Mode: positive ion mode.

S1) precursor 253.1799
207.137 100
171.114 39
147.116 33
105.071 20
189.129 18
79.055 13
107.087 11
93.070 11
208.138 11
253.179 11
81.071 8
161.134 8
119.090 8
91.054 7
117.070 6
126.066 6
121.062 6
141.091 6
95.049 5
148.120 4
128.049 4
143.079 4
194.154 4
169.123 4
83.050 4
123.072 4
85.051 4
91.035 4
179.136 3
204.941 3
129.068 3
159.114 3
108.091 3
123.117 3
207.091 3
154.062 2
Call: Likely formula C15H24O3 ([M+H]+, ion C15H25O3+). This scan alone may not settle the call. Elutes at 427 s.
Peak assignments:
- 79.055 C6H7+
- 81.071 C6H9+
- 91.054 C7H7+
- 93.070 C7H9+
- 95.049 C6H7O+
- 105.071 C8H9+
- 107.087 C8H11+
- 117.070 C9H9+
- 141.091 C8H13O2+
- 147.116 C11H15+
- 207.137 C13H19O2+ (loss of C2H6O)
- 253.179 precursor

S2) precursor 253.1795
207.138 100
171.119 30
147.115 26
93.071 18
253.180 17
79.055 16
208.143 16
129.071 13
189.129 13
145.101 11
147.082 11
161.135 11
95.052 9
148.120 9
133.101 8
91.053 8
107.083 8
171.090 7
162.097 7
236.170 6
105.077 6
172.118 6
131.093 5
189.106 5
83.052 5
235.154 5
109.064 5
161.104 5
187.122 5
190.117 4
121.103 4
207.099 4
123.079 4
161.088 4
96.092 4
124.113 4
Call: Likely formula C15H24O3 ([M+H]+, ion C15H25O3+). This scan alone may not settle the call. Elutes at 428 s.
Peak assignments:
- 79.055 C6H7+
- 91.053 C7H7+
- 93.071 C7H9+
- 109.064 C7H9O+
- 133.101 C10H13+
- 147.115 C11H15+
- 207.138 C13H19O2+ (loss of C2H6O)
- 253.180 precursor

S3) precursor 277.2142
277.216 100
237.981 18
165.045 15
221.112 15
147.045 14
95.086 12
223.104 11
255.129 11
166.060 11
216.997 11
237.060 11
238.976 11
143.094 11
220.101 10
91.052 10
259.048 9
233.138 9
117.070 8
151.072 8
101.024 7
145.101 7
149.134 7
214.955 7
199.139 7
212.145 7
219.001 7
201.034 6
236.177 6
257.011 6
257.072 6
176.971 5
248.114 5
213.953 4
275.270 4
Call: Ion formula C18H29O2+; adduct and structure open. This scan alone may not settle the call. Elutes at 408 s.

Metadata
Organism: Citrus sinensis
Instrument: maXis 4G
Material: leaf
Extract: ethanol (100%)
Title: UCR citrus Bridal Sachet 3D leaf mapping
